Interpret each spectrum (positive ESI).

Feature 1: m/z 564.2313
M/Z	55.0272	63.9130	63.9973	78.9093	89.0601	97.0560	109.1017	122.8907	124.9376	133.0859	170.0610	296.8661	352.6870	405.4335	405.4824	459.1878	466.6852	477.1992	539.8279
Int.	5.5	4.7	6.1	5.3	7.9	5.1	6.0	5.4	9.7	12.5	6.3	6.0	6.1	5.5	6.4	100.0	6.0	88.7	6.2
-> Fragments with one fitting formula: 109.1017 C8H13+, 89.0601 C4H9O2+. Ranked ion formulas (unconfirmed): C24H38NO14+ (score 0.12, explains 49%). RT 1025 s.

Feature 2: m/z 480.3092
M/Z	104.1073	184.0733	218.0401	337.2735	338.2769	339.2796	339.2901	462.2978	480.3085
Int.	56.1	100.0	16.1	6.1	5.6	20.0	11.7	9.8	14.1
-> Ion formula C23H47NO7P+; adduct and structure open. A better scan would help confirm this. RT 1033 s.
Peak assignments: m/z 104.1073 C5H14NO+; m/z 184.0733 C5H15NO4P+; m/z 337.2735 C21H37O3+; m/z 339.2901 C21H39O3+; m/z 462.2978 C23H45NO6P+ (loss of H2O); m/z 480.3085 C23H47NO7P+ (precursor)

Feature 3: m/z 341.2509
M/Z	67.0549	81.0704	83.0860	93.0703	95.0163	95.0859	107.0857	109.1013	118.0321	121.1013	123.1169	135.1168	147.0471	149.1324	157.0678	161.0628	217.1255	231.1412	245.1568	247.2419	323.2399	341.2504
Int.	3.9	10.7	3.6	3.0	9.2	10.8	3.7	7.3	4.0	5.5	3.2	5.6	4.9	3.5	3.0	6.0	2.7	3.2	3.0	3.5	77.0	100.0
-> Neutral losses: H2O to 323.2399. Ranked ion formulas (unconfirmed): C20H37O2S+ (score 0.67, explains 96%). Under C20H37O2S+: peaks explained: 323.2399 C20H35OS+, 247.2419 C18H31+, 231.1412 C12H23O2S+, 161.0628 C7H13O2S+, 149.1324 C11H17+, 147.0471 C6H11O2S+, 135.1168 C10H15+, 123.1169 C9H15+, 121.1013 C9H13+, 109.1013 C8H13+, 107.0857 C8H11+, 95.0859 C7H11+, 95.0163 C2H7O2S+, 83.0860 C6H11+, 81.0704 C6H9+, 67.0549 C5H7+. RT 1030 s.

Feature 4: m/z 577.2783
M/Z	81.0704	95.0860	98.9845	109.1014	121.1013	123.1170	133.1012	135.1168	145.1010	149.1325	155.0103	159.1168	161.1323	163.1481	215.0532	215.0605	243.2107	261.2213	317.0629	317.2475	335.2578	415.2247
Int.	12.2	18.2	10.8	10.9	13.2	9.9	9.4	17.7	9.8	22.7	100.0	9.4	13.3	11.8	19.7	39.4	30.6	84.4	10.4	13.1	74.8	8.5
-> Best ion formula, uncertain: C27H46O11P+. RT 1020 s.
Peak assignments: m/z 81.0704 C6H9+; m/z 95.0860 C7H11+; m/z 98.9845 H4O4P+; m/z 109.1014 C8H13+; m/z 121.1013 C9H13+; m/z 123.1170 C9H15+; m/z 133.1012 C10H13+; m/z 135.1168 C10H15+; m/z 145.1010 C11H13+; m/z 149.1325 C11H17+; m/z 155.0103 C3H8O5P+; m/z 159.1168 C12H15+; m/z 161.1323 C12H17+; m/z 163.1481 C12H19+; m/z 243.2107 C18H27+; m/z 261.2213 C18H29O+; m/z 317.0629 C9H18O10P+; m/z 317.2475 C21H33O2+; m/z 335.2578 C21H35O3+; m/z 415.2247 C21H36O6P+

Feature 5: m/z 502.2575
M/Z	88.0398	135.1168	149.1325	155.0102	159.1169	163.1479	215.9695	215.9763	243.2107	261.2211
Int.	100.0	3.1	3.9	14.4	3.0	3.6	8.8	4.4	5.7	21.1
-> A weak lead: LPS 18:3, C24H42NO9P, [M+H-H2O]+. This ion alone may not settle the call. RT 1020 s.
Peak assignments: m/z 88.0398 C3H6NO2+; m/z 155.0102 C3H8O5P+; m/z 243.2107 C18H27+; m/z 261.2211 C18H29O+

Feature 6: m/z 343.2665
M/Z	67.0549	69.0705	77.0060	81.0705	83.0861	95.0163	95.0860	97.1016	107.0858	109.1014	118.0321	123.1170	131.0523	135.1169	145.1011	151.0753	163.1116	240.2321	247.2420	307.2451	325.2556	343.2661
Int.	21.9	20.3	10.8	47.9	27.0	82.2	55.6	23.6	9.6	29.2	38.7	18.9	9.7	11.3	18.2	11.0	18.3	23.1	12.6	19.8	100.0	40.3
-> Ion C20H39O2S+, likely [M+H]+ of C20H38O2S; structure open. RT 1024 s.
Chance of each structure for C20H38O2S [M+H]+: CCCCCC=CCC=CCCCCCCCCS(=O)CCO (in silico) 18%; other 82%
Peak assignments: m/z 67.0549 C5H7+; m/z 69.0705 C5H9+; m/z 77.0060 C2H5OS+; m/z 81.0705 C6H9+; m/z 83.0861 C6H11+; m/z 95.0163 C2H7O2S+; m/z 95.0860 C7H11+; m/z 97.1016 C7H13+; m/z 107.0858 C8H11+; m/z 109.1014 C8H13+; m/z 123.1170 C9H15+; m/z 131.0523 C6H11OS+; m/z 135.1169 C10H15+; m/z 145.1011 C11H13+; m/z 163.1116 C11H15O+; m/z 247.2420 C18H31+ (loss of C2H8O2S); m/z 307.2451 C20H35S+ (loss of 2 H2O); m/z 325.2556 C20H37OS+ (loss of H2O); m/z 343.2661 C20H39O2S+ (precursor)

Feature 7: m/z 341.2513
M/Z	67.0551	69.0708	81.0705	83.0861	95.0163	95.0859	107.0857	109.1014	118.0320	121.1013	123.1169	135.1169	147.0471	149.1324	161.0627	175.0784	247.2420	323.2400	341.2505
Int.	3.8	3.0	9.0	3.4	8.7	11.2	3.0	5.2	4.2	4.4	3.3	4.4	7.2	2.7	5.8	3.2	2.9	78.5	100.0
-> Neutral losses: H2O to 323.2400. Ranked ion formulas (unconfirmed): C20H37O2S+ (score 0.66, explains 96%). Under C20H37O2S+: main product ions: 323.2400 C20H35OS+, 175.0784 C8H15O2S+, 161.0627 C7H13O2S+, 147.0471 C6H11O2S+, 135.1169 C10H15+, 123.1169 C9H15+, 121.1013 C9H13+, 109.1014 C8H13+, 95.0859 C7H11+, 95.0163 C2H7O2S+, 83.0861 C6H11+, 81.0705 C6H9+, 67.0551 C5H7+. RT 1021 s.

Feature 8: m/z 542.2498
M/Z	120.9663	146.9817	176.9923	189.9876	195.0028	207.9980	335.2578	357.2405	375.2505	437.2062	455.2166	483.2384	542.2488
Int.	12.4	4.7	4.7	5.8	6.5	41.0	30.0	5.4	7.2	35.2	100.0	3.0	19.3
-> Ion C24H42NNaO9P+, likely [M+Na]+ of C24H42NO9P; structure open. RT 1026 s.
Peak assignments: m/z 146.9817 C2H5NaO4P+; m/z 176.9923 C3H7NaO5P+; m/z 189.9876 C3H6NNaO5P+; m/z 195.0028 C3H9NaO6P+; m/z 207.9980 C3H8NNaO6P+; m/z 375.2505 C21H36NaO4+; m/z 437.2062 C21H35NaO6P+; m/z 455.2166 C21H37NaO7P+ (loss of C3H5NO2); m/z 542.2488 C24H42NNaO9P+ (precursor)

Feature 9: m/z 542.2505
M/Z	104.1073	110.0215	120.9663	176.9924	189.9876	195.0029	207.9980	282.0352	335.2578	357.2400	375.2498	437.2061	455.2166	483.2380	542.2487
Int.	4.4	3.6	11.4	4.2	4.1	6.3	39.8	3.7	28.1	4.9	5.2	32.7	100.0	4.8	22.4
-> Ion C24H42NNaO9P+, likely [M+Na]+ of C24H42NO9P; structure open. RT 1035 s.
Peak assignments: m/z 104.1073 C5H14NO+; m/z 176.9924 C3H7NaO5P+; m/z 189.9876 C3H6NNaO5P+; m/z 195.0029 C3H9NaO6P+; m/z 207.9980 C3H8NNaO6P+; m/z 375.2498 C21H36NaO4+; m/z 437.2061 C21H35NaO6P+; m/z 455.2166 C21H37NaO7P+ (loss of C3H5NO2); m/z 542.2487 C24H42NNaO9P+ (precursor)

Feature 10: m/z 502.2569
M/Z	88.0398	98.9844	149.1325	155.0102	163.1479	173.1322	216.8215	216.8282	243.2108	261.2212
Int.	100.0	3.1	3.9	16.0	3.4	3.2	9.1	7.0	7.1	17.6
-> A weak lead: LPS 18:3, C24H42NO9P, [M+H-H2O]+. This ion alone may not settle the call. RT 1029 s.
Peak assignments: m/z 88.0398 C3H6NO2+; m/z 155.0102 C3H8O5P+; m/z 243.2108 C18H27+; m/z 261.2212 C18H29O+

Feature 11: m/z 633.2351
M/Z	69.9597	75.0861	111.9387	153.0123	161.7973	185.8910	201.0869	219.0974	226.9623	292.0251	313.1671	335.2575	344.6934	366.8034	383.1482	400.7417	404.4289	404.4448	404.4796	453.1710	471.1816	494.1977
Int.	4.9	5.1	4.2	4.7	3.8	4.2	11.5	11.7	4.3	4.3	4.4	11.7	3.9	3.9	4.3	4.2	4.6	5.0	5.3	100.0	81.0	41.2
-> Neutral losses: C6H10O5 to 471.1816, C6H12O6 to 453.1710. RT 1025 s.

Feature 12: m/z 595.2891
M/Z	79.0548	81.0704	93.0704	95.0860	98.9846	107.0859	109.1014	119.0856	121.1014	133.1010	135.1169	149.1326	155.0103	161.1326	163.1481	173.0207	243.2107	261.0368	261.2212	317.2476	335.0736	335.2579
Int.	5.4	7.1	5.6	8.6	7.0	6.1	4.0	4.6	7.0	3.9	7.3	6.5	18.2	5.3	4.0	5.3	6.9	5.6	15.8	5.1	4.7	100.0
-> Likely the lipid LPI 18:3 (C27H47O12P, [M+H]+). RT 1020 s.
Peak assignments: m/z 79.0548 C6H7+; m/z 81.0704 C6H9+; m/z 93.0704 C7H9+; m/z 95.0860 C7H11+; m/z 98.9846 H4O4P+; m/z 107.0859 C8H11+; m/z 119.0856 C9H11+; m/z 121.1014 C9H13+; m/z 135.1169 C10H15+; m/z 149.1326 C11H17+; m/z 155.0103 C3H8O5P+; m/z 161.1326 C12H17+; m/z 163.1481 C12H19+; m/z 173.0207 C3H10O6P+; m/z 243.2107 C18H27+; m/z 261.0368 C6H14O9P+; m/z 261.2212 C18H29O+; m/z 317.2476 C21H33O2+; m/z 335.0736 C9H20O11P+; m/z 335.2579 C21H35O3+

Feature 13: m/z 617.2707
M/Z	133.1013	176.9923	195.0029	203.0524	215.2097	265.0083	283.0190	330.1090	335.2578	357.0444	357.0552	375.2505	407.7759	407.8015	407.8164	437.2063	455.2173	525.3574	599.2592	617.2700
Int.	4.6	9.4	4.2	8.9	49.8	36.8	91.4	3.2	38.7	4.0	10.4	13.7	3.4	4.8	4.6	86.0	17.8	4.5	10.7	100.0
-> Likely the lipid LPI 18:3 (C27H47O12P, [M+Na]+). RT 1026 s.
Peak assignments: m/z 133.1013 C10H13+; m/z 176.9923 C3H7NaO5P+; m/z 195.0029 C3H9NaO6P+; m/z 203.0524 C6H12NaO6+; m/z 265.0083 C6H11NaO8P+; m/z 283.0190 C6H13NaO9P+; m/z 357.0552 C9H19NaO11P+; m/z 375.2505 C21H36NaO4+; m/z 437.2063 C21H35NaO6P+; m/z 455.2173 C21H37NaO7P+; m/z 599.2592 C27H45NaO11P+ (loss of H2O); m/z 617.2700 C27H47NaO12P+ (precursor)

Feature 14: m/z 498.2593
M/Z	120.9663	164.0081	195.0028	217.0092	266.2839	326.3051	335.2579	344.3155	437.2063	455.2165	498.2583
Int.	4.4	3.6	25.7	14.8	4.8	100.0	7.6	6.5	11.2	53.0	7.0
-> Likely the lipid LPE 18:3 (C23H42NO7P, [M+Na]+). RT 1023 s.
Peak assignments: m/z 195.0028 C3H9NaO6P+; m/z 266.2839 C18H36N+; m/z 326.3051 C20H40NO2+; m/z 335.2579 C21H35O3+; m/z 344.3155 C20H42NO3+; m/z 437.2063 C21H35NaO6P+ (loss of C2H7NO); m/z 455.2165 C21H37NaO7P+ (loss of C2H5N); m/z 498.2583 C23H42NNaO7P+ (precursor)

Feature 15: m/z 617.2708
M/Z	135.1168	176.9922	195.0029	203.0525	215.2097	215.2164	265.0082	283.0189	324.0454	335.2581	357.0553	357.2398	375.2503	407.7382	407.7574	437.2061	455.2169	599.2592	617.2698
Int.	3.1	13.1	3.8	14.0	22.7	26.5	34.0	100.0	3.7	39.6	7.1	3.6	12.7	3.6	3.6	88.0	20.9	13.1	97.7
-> Likely the lipid LPI 18:3 (C27H47O12P, [M+Na]+). RT 1035 s.
Peak assignments: m/z 176.9922 C3H7NaO5P+; m/z 203.0525 C6H12NaO6+; m/z 265.0082 C6H11NaO8P+; m/z 283.0189 C6H13NaO9P+; m/z 335.2581 C21H35O3+; m/z 357.0553 C9H19NaO11P+; m/z 375.2503 C21H36NaO4+; m/z 437.2061 C21H35NaO6P+; m/z 455.2169 C21H37NaO7P+; m/z 599.2592 C27H45NaO11P+ (loss of H2O); m/z 617.2698 C27H47NaO12P+ (precursor)

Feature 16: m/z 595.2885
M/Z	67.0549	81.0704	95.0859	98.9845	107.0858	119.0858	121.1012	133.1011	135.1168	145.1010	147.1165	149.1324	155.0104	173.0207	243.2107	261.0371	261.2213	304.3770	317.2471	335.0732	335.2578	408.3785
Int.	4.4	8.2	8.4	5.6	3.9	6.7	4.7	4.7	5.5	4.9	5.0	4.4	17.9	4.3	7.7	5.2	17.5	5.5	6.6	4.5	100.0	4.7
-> Likely the lipid LPI 18:3 (C27H47O12P, [M+H]+). RT 1029 s.
Peak assignments: m/z 67.0549 C5H7+; m/z 81.0704 C6H9+; m/z 95.0859 C7H11+; m/z 98.9845 H4O4P+; m/z 119.0858 C9H11+; m/z 121.1012 C9H13+; m/z 133.1011 C10H13+; m/z 135.1168 C10H15+; m/z 145.1010 C11H13+; m/z 147.1165 C11H15+; m/z 149.1324 C11H17+; m/z 155.0104 C3H8O5P+; m/z 173.0207 C3H10O6P+; m/z 243.2107 C18H27+; m/z 261.0371 C6H14O9P+; m/z 261.2213 C18H29O+; m/z 317.2471 C21H33O2+; m/z 335.0732 C9H20O11P+; m/z 335.2578 C21H35O3+

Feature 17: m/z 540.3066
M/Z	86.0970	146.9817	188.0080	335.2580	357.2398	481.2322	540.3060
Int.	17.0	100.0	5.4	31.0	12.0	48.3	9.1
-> A weak lead: LPC 18:3, C26H48NO7P, [M+Na]+. RT 1029 s.
Peak assignments: m/z 86.0970 C5H12N+; m/z 146.9817 C2H5NaO4P+; m/z 188.0080 C4H8NNaO4P+; m/z 335.2580 C21H35O3+; m/z 481.2322 C23H39NaO7P+ (loss of C3H9N); m/z 540.3060 C26H48NNaO7P+ (precursor)

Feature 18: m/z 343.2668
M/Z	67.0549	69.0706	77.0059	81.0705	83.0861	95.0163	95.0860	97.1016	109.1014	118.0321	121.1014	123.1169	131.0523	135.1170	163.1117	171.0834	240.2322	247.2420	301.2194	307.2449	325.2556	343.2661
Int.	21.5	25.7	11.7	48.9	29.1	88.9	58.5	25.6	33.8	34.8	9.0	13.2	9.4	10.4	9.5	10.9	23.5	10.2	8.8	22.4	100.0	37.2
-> Ion C20H39O2S+, likely [M+H]+ of C20H38O2S; structure open. RT 1032 s.
Chance of each structure for C20H38O2S [M+H]+: CCCCCC=CCC=CCCCCCCCCS(=O)CCO (in silico) 18%; other 82%
Peak assignments: m/z 67.0549 C5H7+; m/z 69.0706 C5H9+; m/z 77.0059 C2H5OS+; m/z 81.0705 C6H9+; m/z 83.0861 C6H11+; m/z 95.0163 C2H7O2S+; m/z 95.0860 C7H11+; m/z 97.1016 C7H13+; m/z 109.1014 C8H13+; m/z 121.1014 C9H13+; m/z 123.1169 C9H15+; m/z 131.0523 C6H11OS+; m/z 135.1170 C10H15+; m/z 163.1117 C11H15O+; m/z 171.0834 C9H15OS+; m/z 247.2420 C18H31+ (loss of C2H8O2S); m/z 301.2194 C17H33O2S+ (loss of C3H6); m/z 307.2449 C20H35S+ (loss of 2 H2O); m/z 325.2556 C20H37OS+ (loss of H2O); m/z 343.2661 C20H39O2S+ (precursor)

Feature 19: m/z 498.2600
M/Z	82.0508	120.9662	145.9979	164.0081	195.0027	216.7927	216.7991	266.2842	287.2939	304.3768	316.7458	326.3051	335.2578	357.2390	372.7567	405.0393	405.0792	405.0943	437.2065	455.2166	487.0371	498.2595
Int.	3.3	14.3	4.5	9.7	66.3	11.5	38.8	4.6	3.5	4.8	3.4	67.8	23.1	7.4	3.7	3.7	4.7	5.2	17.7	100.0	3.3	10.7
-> Likely the lipid LPE 18:3 (C23H42NO7P, [M+Na]+). RT 1032 s.
Peak assignments: m/z 145.9979 C2H6NNaO3P+; m/z 164.0081 C2H8NNaO4P+; m/z 195.0027 C3H9NaO6P+; m/z 266.2842 C18H36N+; m/z 326.3051 C20H40NO2+; m/z 357.2390 C21H34NaO3+; m/z 437.2065 C21H35NaO6P+ (loss of C2H7NO); m/z 455.2166 C21H37NaO7P+ (loss of C2H5N); m/z 498.2595 C23H42NNaO7P+ (precursor)

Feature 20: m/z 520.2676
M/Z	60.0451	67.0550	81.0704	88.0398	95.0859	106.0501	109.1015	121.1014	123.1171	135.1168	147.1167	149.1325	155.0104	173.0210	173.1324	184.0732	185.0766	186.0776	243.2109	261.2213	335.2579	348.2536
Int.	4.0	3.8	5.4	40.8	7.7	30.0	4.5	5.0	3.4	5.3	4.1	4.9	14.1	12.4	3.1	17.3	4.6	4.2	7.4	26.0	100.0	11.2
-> Likely the lipid LPS 18:3 (C24H42NO9P, [M+H]+). RT 1028 s.
Peak assignments: m/z 81.0704 C6H9+; m/z 88.0398 C3H6NO2+; m/z 95.0859 C7H11+; m/z 106.0501 C3H8NO3+; m/z 109.1015 C8H13+; m/z 121.1014 C9H13+; m/z 135.1168 C10H15+; m/z 147.1167 C11H15+; m/z 149.1325 C11H17+; m/z 155.0104 C3H8O5P+; m/z 173.0210 C3H10O6P+; m/z 184.0732 C5H15NO4P+; m/z 243.2109 C18H27+; m/z 261.2213 C18H29O+; m/z 335.2579 C21H35O3+; m/z 348.2536 C21H34NO3+

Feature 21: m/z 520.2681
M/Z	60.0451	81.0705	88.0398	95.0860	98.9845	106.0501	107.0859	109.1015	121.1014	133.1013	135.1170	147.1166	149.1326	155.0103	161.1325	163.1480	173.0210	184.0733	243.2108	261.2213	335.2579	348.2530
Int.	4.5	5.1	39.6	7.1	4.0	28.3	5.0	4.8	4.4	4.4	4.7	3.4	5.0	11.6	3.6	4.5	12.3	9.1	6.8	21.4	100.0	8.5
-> Likely the lipid LPS 18:3 (C24H42NO9P, [M+H]+). RT 1020 s.
Peak assignments: m/z 60.0451 C2H6NO+; m/z 81.0705 C6H9+; m/z 88.0398 C3H6NO2+; m/z 95.0860 C7H11+; m/z 98.9845 H4O4P+; m/z 106.0501 C3H8NO3+; m/z 107.0859 C8H11+; m/z 109.1015 C8H13+; m/z 121.1014 C9H13+; m/z 133.1013 C10H13+; m/z 135.1170 C10H15+; m/z 149.1326 C11H17+; m/z 155.0103 C3H8O5P+; m/z 163.1480 C12H19+; m/z 173.0210 C3H10O6P+; m/z 184.0733 C5H15NO4P+; m/z 243.2108 C18H27+; m/z 261.2213 C18H29O+; m/z 335.2579 C21H35O3+; m/z 348.2530 C21H34NO3+

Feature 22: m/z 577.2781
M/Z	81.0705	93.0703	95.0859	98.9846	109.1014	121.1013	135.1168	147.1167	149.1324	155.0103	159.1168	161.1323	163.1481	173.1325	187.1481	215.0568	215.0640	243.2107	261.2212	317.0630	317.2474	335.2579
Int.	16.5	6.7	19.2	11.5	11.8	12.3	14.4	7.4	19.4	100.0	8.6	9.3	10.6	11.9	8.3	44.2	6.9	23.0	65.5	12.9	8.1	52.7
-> Best ion formula, uncertain: C27H46O11P+. RT 1029 s.
Peak assignments: m/z 81.0705 C6H9+; m/z 93.0703 C7H9+; m/z 95.0859 C7H11+; m/z 98.9846 H4O4P+; m/z 109.1014 C8H13+; m/z 121.1013 C9H13+; m/z 135.1168 C10H15+; m/z 147.1167 C11H15+; m/z 149.1324 C11H17+; m/z 155.0103 C3H8O5P+; m/z 159.1168 C12H15+; m/z 161.1323 C12H17+; m/z 163.1481 C12H19+; m/z 173.1325 C13H17+; m/z 187.1481 C14H19+; m/z 243.2107 C18H27+; m/z 261.2212 C18H29O+; m/z 317.0630 C9H18O10P+; m/z 317.2474 C21H33O2+; m/z 335.2579 C21H35O3+

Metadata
Organism or sample type: Euploea core
Acquired on: Q Exactive
Study design: Untargeted metabolomics of a gut segment (midgut, MG1) from the butterfly Euploea core.
Data set: Euploeacore ECMG1gutsegment untargeted mzxml
Repository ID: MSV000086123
